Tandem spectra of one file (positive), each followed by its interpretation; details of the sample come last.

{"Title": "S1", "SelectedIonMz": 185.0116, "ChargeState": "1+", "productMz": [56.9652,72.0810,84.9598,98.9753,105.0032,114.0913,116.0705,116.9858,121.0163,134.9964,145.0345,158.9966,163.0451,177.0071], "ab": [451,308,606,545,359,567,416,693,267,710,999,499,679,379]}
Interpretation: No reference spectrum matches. Formula: undetermined. Retention time: 20 s.

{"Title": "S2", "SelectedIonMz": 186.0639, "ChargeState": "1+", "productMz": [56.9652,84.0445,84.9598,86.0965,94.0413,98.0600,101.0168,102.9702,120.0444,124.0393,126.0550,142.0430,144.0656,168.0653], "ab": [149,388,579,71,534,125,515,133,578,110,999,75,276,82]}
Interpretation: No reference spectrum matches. Formula: undetermined. Small ions: 144.0656 C6H10NO3+, 126.0550 C6H8NO2+, 124.0393 C6H6NO2+, 84.0445 C4H6NO+. Possible markers: 84.0445 (glutamate or glutamine fragment). Retention time: 69 s.

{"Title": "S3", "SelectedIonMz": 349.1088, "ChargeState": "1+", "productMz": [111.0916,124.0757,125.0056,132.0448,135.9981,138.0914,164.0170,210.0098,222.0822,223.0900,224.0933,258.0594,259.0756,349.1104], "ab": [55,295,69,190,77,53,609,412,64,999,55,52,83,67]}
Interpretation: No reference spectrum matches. Formula: undetermined. Small ions: 138.0914 C8H12NO+, 124.0757 C7H10NO+, 111.0916 C6H11N2+. Retention time: 64 s.

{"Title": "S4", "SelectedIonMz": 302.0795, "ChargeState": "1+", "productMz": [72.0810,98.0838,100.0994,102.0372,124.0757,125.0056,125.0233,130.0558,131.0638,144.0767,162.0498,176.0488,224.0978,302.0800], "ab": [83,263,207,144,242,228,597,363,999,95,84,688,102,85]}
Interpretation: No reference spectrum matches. Ranked ion formulas (unconfirmed): C11H16N3O5S+ (97% of fragment height). Small ions: 144.0767 C5H10N3O2+, 125.0233 C6H5O3+, 124.0757 C7H10NO+, 72.0810 C4H10N+. Retention time: 33 s.

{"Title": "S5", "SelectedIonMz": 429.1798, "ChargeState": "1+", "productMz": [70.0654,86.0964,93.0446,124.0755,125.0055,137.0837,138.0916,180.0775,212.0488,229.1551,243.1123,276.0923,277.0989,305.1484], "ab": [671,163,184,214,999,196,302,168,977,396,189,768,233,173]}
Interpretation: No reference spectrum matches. Ranked ion formulas (unconfirmed): C18H29N4O6S+ (95% of fragment height). Small ions: 138.0916 C8H12NO+, 124.0755 C7H10NO+, 93.0446 C5H5N2+, 86.0964 C5H12N+, 70.0654 C4H8N+. Possible markers: 86.0964 (leucine or isoleucine immonium), 70.0654 (proline immonium). Retention time: 69 s.

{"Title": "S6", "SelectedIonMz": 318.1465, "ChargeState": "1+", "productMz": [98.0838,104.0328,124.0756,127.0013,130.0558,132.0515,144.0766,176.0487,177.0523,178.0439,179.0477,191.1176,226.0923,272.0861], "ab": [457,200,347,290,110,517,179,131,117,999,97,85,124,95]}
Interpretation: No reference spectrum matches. Formula: undetermined. Small ions: 144.0766 C5H10N3O2+, 124.0756 C7H10NO+. Retention time: 42 s.

{"Title": "S7", "SelectedIonMz": 485.1265, "ChargeState": "1+", "productMz": [70.0653,75.0443,84.0444,86.0965,126.0548,138.0550,185.0420,203.0525,305.0622,323.0735,324.0775,485.1262], "ab": [63,22,23,22,56,97,167,276,47,999,70,542], "label": ["","","","","","","C6H10NaO5+","C6H12NaO6+","C13H14NaO7+","C13H16NaO8+","","C19H26NaO13+ precursor"]}
Interpretation: [M+Na]+ of C19H26O13; a weak lead is O=C(OCC1OC(OC2(CO)OC(CO)C(O)C2O)C(O)C(O)C1O)c1ccc(O)cc1 or something close to it. Likely class: Organooxygen compounds. Confidence 0.69. Retention time: 63 s.
Structure candidates for C19H26O13 [M+Na]+, most likely first: O=C(OCC1OC(OC2(CO)OC(CO)C(O)C2O)C(O)C(O)C1O)c1ccc(O)cc1: 0.13 | O=C(OCC1OC(OC2(CO)OC(CO)C(O)C2O)C(O)C(O)C1O)c1ccccc1O: 0.04 | O=C(OC1C(CO)OC(CO)(OC2OC(CO)C(O)C(O)C2O)C1O)c1ccc(O)cc1: 0.04 | O=C(OC1C(CO)OC(OC2(CO)OC(CO)C(O)C2O)C(O)C1O)c1ccc(O)cc1: 0.04 | O=C(OC1C(OC2(CO)OC(CO)C(O)C2O)OC(CO)C(O)C1O)c1ccc(O)cc1: 0.03 | none of these: 0.72

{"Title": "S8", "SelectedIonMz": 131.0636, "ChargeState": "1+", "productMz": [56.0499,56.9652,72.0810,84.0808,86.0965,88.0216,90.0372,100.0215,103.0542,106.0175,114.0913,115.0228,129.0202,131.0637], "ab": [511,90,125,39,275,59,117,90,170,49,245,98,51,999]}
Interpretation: Likely formula C5H10N2S ([M+H]+, ion C5H11N2S+). Retention time: 30 s.

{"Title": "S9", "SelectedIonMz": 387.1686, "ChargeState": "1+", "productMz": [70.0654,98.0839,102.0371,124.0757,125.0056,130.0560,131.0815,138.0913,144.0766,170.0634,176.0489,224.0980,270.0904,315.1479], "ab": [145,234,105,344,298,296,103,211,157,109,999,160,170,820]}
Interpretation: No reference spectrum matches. Ranked ion formulas (unconfirmed): C16H27N4O5S+ (97% of fragment height). Small ions: 144.0766 C5H10N3O2+, 138.0913 C8H12NO+, 131.0815 C5H11N2O2+, 124.0757 C7H10NO+, 70.0654 C4H8N+. Retention time: 26 s.

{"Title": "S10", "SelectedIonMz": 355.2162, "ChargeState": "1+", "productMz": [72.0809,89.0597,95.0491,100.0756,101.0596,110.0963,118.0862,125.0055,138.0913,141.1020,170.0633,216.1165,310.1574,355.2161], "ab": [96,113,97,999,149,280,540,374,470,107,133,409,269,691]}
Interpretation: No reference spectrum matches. Ranked ion formulas (unconfirmed): C17H31N4O2S+ (97% of fragment height). If right, neutral C17H30N4O2S, [M+H]+. Assuming C17H31N4O2S+: fragment formulas: 310.1574 C15H24N3O2S+, 216.1165 C9H18N3OS+, 170.0633 C8H12NOS+, 141.1020 C7H13N2O+, 138.0913 C8H12NO+, 125.0055 C6H5OS+, 118.0862 C5H12NO2+, 110.0963 C7H12N+, 101.0596 C5H9O2+, 100.0756 C5H10NO+, 95.0491 C6H7O+, 72.0809 C4H10N+. Neutral losses: C2H7N to 310.1574. Retention time: 41 s.

{"Title": "S11", "SelectedIonMz": 256.1474, "ChargeState": "1+", "productMz": [85.0761,88.0216,95.0491,117.0480,124.0757,125.0055,125.0709,126.0913,153.0368,170.0633,211.0902,229.0860,232.9279,256.1476], "ab": [539,318,216,999,485,314,130,120,166,216,140,188,106,109], "label": ["C4H9N2+","C3H6NS+","C6H7O+","C4H9N2S+","C7H10NO+","C6H5OS+","C6H9N2O+","C7H12NO+","C8H9OS+","C8H12NOS+ loss of C4H10N2","C10H15N2OS+ loss of C2H7N","","","C12H22N3OS+ precursor"]}
Interpretation: Likely formula C12H21N3OS ([M+H]+, ion C12H22N3OS+). Confidence 0.87. Retention time: 27 s.

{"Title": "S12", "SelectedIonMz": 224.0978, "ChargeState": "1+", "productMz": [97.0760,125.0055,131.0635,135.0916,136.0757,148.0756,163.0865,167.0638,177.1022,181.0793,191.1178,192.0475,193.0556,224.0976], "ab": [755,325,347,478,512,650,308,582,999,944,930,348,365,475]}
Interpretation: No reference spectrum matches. Formula: undetermined. Neutral losses: CH5N to 193.0556. Small ions: 135.0916 C8H11N2+, 97.0760 C5H9N2+. Retention time: 61 s.

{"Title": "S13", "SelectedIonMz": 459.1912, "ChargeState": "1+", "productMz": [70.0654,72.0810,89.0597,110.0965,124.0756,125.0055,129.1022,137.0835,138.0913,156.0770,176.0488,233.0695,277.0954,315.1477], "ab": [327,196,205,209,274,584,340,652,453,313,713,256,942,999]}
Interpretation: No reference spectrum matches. Formula: undetermined. Small ions: 156.0770 C6H10N3O2+, 138.0913 C8H12NO+, 129.1022 C6H13N2O+, 124.0756 C7H10NO+, 110.0965 C7H12N+, 89.0597 C4H9O2+, 72.0810 C4H10N+, 70.0654 C4H8N+. Possible markers: 89.0597 (polyethylene glycol unit), 70.0654 (proline immonium). Retention time: 33 s.

{"Title": "S14", "SelectedIonMz": 372.1583, "ChargeState": "1+", "productMz": [89.0597,95.0491,110.0964,124.0758,125.0055,138.0913,142.0322,153.0369,170.0634,171.0585,233.0591,265.1002,310.1576,372.1595], "ab": [123,237,291,121,606,619,291,197,275,999,140,317,603,115], "label": ["C4H9O2+","C6H7O+","C7H12N+","C7H10NO+","C6H5OS+","C8H12NO+","C6H8NOS+","C8H9OS+","C8H12NOS+","C7H11N2OS+","C8H13N2O4S+","C13H17N2O2S+","C15H24N3O2S+ loss of CH2O3","C16H26N3O5S+ precursor"]}
Interpretation: Tentative composition C16H26N3O5S+. Confidence 0.78. Retention time: 28 s.

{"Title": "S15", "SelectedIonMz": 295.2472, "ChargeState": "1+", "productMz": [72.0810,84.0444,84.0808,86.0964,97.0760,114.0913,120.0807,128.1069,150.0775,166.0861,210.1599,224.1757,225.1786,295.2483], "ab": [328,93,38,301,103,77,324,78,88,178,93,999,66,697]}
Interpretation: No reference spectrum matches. Formula: undetermined. Small ions: 128.1069 C7H14NO+, 120.0807 C8H10N+, 114.0913 C6H12NO+, 97.0760 C5H9N2+, 86.0964 C5H12N+, 84.0444 C4H6NO+, 72.0810 C4H10N+. Possible markers: 120.0807 (phenylalanine immonium), 86.0964 (leucine or isoleucine immonium). Retention time: 42 s.

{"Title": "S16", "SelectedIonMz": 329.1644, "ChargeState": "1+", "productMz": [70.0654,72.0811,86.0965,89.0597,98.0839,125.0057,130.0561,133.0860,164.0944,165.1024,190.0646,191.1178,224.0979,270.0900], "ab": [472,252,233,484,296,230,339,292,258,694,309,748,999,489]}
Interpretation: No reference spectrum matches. Formula: undetermined. Neutral losses: C3H9N to 270.0900. Small ions: 165.1024 C9H13N2O+, 89.0597 C4H9O2+, 86.0965 C5H12N+, 72.0811 C4H10N+, 70.0654 C4H8N+. Possible markers: 89.0597 (polyethylene glycol unit), 86.0965 (leucine or isoleucine immonium), 70.0654 (proline immonium). Retention time: 37 s.

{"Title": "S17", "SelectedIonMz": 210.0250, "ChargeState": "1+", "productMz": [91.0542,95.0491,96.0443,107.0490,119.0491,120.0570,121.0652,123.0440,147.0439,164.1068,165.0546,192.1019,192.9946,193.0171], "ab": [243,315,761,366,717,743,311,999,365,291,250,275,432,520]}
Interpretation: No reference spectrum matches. Formula: undetermined. Retention time: 52 s.

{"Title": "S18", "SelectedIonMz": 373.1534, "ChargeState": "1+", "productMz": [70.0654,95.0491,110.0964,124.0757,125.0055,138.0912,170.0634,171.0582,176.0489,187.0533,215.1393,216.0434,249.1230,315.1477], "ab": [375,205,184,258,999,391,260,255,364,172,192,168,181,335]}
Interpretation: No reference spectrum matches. Ranked ion formulas (unconfirmed): C15H25N4O5S+ (100% of fragment height). Small ions: 138.0912 C8H12NO+, 124.0757 C7H10NO+, 110.0964 C7H12N+, 95.0491 C6H7O+, 70.0654 C4H8N+. Possible markers: 70.0654 (proline immonium). Retention time: 36 s.

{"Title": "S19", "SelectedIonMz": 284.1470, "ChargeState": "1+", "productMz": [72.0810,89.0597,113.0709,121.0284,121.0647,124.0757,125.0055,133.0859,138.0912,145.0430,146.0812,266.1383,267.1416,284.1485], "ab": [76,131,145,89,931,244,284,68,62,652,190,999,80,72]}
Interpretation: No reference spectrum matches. Formula: undetermined. Small ions: 146.0812 C6H12NO3+, 113.0709 C5H9N2O+, 89.0597 C4H9O2+, 72.0810 C4H10N+. Retention time: 29 s.

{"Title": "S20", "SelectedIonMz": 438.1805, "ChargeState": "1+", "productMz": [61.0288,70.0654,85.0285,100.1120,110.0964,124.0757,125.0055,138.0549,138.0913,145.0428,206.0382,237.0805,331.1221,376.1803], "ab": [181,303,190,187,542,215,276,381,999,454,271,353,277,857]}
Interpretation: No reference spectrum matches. Formula: undetermined. Small ions: 138.0913 C8H12NO+, 138.0549 C7H8NO2+, 124.0757 C7H10NO+, 110.0964 C7H12N+, 100.1120 C6H14N+, 85.0285 C4H5O2+, 70.0654 C4H8N+, 61.0288 C2H5O2+. Possible markers: 70.0654 (proline immonium). Retention time: 31 s.

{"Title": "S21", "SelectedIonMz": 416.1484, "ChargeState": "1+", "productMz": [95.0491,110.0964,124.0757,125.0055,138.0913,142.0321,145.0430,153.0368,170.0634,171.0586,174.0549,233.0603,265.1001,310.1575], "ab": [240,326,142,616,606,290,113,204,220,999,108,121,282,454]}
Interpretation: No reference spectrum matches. Ranked ion formulas (unconfirmed): C17H26N3O7S+ (98% of fragment height). If right, neutral C17H25N3O7S, [M+H]+. Assuming C17H26N3O7S+: assigned ions: 310.1575 C15H24N3O2S+, 265.1001 C13H17N2O2S+, 233.0603 C16H9O2+, 174.0549 C10H8NO2+, 171.0586 C7H11N2OS+, 170.0634 C8H12NOS+, 153.0368 C8H9OS+, 145.0430 C5H9N2OS+, 142.0321 C6H8NOS+, 138.0913 C8H12NO+, 125.0055 C6H5OS+, 124.0757 C7H10NO+, 110.0964 C7H12N+, 95.0491 C6H7O+. Retention time: 28 s.

{"Title": "S22", "SelectedIonMz": 176.0485, "ChargeState": "1+", "productMz": [56.9652,84.0682,84.9598,97.0760,102.0372,107.0490,118.0651,130.0561,130.0652,149.0122,157.0762,158.0602,158.0801,176.0493], "ab": [49,28,95,47,999,28,112,579,80,82,156,49,24,80], "label": ["","","","C5H9N2+ loss of HNO2S","C4H8NS+ loss of CH2N2O2","","","","","","","","","C5H10N3O2S+ precursor"]}
Interpretation: Likely formula C5H9N3O2S ([M+H]+, ion C5H10N3O2S+). Confidence 0.81. Retention time: 63 s.

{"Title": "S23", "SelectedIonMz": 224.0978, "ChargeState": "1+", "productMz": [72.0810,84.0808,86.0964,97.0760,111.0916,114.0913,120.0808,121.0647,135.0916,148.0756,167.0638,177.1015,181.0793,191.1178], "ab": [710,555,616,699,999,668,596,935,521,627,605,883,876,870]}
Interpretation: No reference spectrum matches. Formula: undetermined. Small ions: 135.0916 C8H11N2+, 111.0916 C6H11N2+, 97.0760 C5H9N2+. Retention time: 31 s.

{"Title": "S24", "SelectedIonMz": 321.1522, "ChargeState": "1+", "productMz": [262.1340,293.0263,303.1407,304.1443,321.1515], "ab": [25,41,999,75,585], "label": ["","","C12H24NaO7+ loss of H2O","","C12H26NaO8+ precursor"]}
Interpretation: Tentative composition C12H26NaO8+. A better scan would help confirm this. Confidence 0.73. Retention time: 49 s.

{"Title": "S25", "SelectedIonMz": 157.1335, "ChargeState": "1+", "productMz": [56.0499,70.0654,72.0810,86.0601,86.0839,94.0413,96.0807,98.0964,110.0712,124.0994,131.0637,139.1229,140.1069,157.1335], "ab": [242,170,185,142,428,999,189,163,212,149,727,467,556,615], "label": ["C3H6N+","C4H8N+ loss of C4H9NO","C4H10N+ loss of C4H7NO","C4H8NO+ loss of C4H9N","","","C6H10N+ loss of C2H7NO","C6H12N+ loss of C2H5NO","","","","C8H15N2+ loss of H2O","C8H14NO+ loss of NH3","C8H17N2O+ precursor"]}
Interpretation: Likely formula C8H16N2O ([M+H]+, ion C8H17N2O+). Confidence 0.76. Retention time: 27 s.

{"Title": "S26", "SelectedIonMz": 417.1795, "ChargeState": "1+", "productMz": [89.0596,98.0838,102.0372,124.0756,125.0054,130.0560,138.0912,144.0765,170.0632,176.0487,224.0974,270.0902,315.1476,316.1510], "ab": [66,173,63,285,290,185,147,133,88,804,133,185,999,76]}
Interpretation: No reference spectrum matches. Ranked ion formulas (unconfirmed): C17H29N4O6S+ (100% of fragment height). Small ions: 144.0765 C5H10N3O2+, 138.0912 C8H12NO+, 124.0756 C7H10NO+, 89.0596 C4H9O2+. Retention time: 40 s.

{"Title": "S27", "SelectedIonMz": 270.0902, "ChargeState": "1+", "productMz": [81.0335,88.0215,97.0759,98.0837,102.0371,124.0756,125.0054,130.0558,144.0766,165.1021,176.0487,181.0791,191.1176,224.0977], "ab": [93,134,137,836,577,296,999,991,99,174,791,120,239,265], "label": ["C5H5O+","C3H6NS+","C5H9N2+","","C4H8NS+","C7H10NO+","C6H5OS+","","C5H10N3O2+","C9H13N2O+","C5H10N3O2S+ loss of C6H6O","C9H13N2S+ loss of C2H3NO3","C11H15N2O+ loss of HNO2S",""]}
Interpretation: Likely formula C11H15N3O3S ([M+H]+, ion C11H16N3O3S+). Confidence 0.77. Retention time: 55 s.

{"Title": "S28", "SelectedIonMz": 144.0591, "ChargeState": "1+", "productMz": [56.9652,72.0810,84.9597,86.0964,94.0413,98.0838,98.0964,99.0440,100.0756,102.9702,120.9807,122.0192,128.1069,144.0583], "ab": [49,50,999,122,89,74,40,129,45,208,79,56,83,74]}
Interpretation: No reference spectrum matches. Formula: undetermined. Retention time: 36 s.

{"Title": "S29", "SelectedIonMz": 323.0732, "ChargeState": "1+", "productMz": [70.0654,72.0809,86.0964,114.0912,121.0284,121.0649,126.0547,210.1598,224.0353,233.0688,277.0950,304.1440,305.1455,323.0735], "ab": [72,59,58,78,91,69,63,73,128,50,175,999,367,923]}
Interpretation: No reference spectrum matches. Formula: undetermined. Small ions: 126.0547 C6H8NO2+, 121.0649 C8H9O+, 114.0912 C6H12NO+, 86.0964 C5H12N+, 72.0809 C4H10N+, 70.0654 C4H8N+. Retention time: 56 s.

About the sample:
Organism: Homo sapiens
Instrument: Q Exactive
Study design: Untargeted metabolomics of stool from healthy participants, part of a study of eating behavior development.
Extract: ethanol-water (9:1)
Material: stool
Method: C18 RP-UHPLC, Q Exactive, positive mode
Clinical group: healthy
Study: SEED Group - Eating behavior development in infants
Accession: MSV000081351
